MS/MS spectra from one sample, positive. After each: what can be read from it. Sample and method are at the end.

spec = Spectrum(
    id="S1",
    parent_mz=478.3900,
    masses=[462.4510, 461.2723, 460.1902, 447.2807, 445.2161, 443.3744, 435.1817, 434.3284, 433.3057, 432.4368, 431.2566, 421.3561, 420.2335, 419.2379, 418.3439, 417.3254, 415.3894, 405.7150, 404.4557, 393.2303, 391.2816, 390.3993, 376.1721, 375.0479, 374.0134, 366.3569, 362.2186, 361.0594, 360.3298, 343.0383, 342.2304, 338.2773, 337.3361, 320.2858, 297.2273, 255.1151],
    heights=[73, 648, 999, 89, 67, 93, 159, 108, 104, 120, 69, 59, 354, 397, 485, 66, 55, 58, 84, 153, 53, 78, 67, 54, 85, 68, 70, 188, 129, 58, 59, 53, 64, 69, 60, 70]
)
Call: Ion formula probably C29H52NO4+. Elutes at 89.7 min.

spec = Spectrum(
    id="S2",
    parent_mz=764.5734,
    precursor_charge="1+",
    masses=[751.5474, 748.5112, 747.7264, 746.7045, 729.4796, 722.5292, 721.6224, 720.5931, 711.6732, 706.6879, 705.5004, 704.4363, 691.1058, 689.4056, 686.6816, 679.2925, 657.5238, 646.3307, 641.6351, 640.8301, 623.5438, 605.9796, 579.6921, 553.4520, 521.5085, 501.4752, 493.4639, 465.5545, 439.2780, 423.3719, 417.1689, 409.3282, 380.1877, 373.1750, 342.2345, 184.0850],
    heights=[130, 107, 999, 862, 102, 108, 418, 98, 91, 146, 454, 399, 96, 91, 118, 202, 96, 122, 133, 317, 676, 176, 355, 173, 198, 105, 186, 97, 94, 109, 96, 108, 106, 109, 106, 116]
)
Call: Neutral losses: C3H6 to 722.5292, C3H9N to 705.5004. No formula scored well. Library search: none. Elutes at 80.1 min.

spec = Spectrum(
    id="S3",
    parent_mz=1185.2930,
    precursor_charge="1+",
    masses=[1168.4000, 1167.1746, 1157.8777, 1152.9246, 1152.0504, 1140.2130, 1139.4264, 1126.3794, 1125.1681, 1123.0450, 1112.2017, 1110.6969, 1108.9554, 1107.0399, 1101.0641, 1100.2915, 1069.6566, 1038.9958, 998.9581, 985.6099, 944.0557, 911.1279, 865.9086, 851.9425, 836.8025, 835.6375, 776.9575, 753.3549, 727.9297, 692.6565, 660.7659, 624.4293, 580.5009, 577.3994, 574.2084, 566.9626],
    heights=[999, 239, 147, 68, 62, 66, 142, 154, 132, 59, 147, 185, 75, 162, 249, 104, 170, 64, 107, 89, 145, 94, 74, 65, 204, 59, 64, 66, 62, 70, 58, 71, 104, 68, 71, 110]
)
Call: Ion formula probably C54H57O30+. Elutes at 78.1 min.

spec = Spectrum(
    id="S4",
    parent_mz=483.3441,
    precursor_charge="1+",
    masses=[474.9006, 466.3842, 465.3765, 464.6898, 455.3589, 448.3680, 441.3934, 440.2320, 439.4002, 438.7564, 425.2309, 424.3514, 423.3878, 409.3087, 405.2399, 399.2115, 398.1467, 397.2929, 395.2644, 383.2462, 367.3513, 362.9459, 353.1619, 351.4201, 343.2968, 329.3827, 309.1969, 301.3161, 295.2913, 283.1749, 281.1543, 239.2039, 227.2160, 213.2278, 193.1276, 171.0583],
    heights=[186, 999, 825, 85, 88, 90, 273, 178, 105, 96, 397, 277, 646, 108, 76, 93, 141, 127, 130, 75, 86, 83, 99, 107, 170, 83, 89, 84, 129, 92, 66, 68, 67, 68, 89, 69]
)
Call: Ion formula probably C29H48NaO4+. Another ion of the same compound would help confirm this. Elutes at 85.5 min.

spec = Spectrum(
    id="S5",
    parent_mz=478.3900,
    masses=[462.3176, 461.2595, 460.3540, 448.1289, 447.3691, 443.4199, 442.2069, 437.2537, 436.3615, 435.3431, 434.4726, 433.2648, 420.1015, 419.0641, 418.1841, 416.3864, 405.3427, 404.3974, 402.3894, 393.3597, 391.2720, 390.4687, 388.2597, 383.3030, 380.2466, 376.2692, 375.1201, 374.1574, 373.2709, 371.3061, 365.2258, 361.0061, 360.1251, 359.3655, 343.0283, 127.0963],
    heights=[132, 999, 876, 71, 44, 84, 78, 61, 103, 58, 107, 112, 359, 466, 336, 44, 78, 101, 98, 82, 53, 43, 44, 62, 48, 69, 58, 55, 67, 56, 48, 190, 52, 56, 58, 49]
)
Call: Ion formula probably C29H52NO4+. Some main peaks are unassigned, so the spectrum may be mixed. Elutes at 87.5 min.

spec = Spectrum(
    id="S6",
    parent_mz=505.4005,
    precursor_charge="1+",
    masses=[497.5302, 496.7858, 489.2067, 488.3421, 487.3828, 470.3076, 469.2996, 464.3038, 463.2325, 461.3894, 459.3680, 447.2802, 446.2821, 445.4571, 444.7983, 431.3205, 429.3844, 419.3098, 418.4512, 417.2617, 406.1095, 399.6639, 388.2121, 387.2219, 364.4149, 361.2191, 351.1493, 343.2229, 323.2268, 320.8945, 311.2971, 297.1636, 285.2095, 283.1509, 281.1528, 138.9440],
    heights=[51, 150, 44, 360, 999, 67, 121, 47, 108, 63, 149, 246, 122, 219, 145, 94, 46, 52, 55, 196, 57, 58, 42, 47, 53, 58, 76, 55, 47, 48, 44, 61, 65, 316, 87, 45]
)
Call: Ion formula probably C30H53N2O4+. Elutes at 84.7 min.

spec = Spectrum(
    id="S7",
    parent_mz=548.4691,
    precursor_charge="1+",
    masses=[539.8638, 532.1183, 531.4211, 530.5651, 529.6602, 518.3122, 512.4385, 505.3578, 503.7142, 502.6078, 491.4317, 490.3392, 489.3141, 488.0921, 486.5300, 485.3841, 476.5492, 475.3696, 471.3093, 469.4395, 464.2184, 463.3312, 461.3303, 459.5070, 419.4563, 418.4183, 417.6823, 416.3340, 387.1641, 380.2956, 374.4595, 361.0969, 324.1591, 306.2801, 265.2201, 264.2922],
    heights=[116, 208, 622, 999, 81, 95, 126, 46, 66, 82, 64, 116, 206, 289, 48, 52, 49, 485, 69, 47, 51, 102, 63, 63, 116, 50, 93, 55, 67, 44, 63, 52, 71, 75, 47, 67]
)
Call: Ion formula probably C34H62NO4+. A better scan would help confirm this. Some main peaks are unassigned, so the spectrum may be mixed. Elutes at 78.3 min.

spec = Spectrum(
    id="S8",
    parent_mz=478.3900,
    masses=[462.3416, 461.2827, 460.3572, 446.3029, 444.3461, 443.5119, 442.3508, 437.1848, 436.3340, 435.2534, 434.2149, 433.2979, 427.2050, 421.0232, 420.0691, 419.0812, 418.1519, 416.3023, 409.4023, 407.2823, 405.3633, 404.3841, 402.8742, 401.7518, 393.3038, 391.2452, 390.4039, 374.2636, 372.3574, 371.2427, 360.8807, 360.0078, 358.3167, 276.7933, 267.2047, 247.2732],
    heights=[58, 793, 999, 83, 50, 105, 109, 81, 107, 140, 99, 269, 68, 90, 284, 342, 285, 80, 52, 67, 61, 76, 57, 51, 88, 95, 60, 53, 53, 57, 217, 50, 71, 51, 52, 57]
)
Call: Ion formula probably C29H52NO4+. Some main peaks are unassigned, so the spectrum may be mixed. Elutes at 81.9 min.

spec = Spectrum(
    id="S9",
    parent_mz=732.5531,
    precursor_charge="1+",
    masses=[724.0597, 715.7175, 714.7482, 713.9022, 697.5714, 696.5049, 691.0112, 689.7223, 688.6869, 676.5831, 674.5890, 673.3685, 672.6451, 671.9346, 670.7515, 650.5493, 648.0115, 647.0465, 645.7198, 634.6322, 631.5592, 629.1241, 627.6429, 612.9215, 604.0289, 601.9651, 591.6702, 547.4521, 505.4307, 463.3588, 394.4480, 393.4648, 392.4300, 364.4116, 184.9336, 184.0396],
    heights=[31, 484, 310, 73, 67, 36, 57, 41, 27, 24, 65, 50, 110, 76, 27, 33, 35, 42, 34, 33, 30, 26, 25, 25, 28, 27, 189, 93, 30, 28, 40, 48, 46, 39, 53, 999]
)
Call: Ion formula probably C40H79NO8P+. Elutes at 82.4 min.

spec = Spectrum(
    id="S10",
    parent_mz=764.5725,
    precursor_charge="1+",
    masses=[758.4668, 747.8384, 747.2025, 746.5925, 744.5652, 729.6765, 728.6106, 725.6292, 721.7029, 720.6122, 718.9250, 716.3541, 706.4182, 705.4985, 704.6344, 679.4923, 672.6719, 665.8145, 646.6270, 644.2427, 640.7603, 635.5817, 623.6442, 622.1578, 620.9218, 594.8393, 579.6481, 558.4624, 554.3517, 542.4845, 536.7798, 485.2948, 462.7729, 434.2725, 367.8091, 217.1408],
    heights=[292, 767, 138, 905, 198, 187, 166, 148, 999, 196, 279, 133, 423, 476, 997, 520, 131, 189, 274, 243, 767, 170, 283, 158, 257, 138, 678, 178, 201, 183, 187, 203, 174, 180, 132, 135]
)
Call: Neutral losses: HF to 744.5652, C3H9N to 705.4985. No formula scored well. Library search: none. Elutes at 87.9 min.

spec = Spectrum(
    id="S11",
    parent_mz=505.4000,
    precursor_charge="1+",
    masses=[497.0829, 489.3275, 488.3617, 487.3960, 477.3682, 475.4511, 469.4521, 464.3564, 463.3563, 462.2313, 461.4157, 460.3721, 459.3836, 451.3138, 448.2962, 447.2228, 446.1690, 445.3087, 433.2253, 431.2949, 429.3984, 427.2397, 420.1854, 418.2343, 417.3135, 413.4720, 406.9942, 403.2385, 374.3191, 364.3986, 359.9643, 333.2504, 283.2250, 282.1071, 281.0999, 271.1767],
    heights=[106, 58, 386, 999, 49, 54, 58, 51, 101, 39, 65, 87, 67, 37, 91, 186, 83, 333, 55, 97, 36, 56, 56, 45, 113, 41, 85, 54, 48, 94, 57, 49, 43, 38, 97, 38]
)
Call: Ion formula probably C30H53N2O4+. Elutes at 77.2 min.

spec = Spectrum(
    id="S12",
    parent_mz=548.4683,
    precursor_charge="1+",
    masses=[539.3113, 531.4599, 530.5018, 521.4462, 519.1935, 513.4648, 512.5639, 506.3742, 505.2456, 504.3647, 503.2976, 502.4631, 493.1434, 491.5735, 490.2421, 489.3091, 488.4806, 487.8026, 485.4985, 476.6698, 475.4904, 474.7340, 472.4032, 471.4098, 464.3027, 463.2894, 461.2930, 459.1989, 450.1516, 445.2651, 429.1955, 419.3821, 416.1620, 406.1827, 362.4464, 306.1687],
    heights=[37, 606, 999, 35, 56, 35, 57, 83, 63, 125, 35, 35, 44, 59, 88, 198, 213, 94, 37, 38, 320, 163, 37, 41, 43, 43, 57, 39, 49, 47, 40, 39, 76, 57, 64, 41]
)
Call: Ion formula probably C34H62NO4+. Elutes at 79.3 min.

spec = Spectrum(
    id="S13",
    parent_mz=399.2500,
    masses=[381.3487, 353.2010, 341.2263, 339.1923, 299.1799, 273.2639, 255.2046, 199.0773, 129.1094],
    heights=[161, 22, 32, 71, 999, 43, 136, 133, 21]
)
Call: Ion formula C18H40O7P+; adduct and structure open. A better scan would help confirm this. Elutes at 87.8 min.

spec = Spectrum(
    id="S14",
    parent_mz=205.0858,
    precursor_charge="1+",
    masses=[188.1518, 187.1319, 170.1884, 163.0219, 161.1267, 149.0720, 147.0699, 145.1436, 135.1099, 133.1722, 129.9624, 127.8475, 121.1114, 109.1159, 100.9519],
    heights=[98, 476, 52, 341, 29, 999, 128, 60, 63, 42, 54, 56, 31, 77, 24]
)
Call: Ion formula probably C12H13O3+. A better scan would help confirm this. Some main peaks are unassigned, so the spectrum may be mixed. Elutes at 83.4 min.

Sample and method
Sample origin: Homo sapiens
Mass spectrometer: LTQ Orbitrap Velos
Treatment: icMERS-CoV infection
Extract: MPLEx chloroform/methanol, lipid phase
Time: 48 h
Method: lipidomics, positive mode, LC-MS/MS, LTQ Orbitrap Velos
Material: primary human airway epithelial cells
Project: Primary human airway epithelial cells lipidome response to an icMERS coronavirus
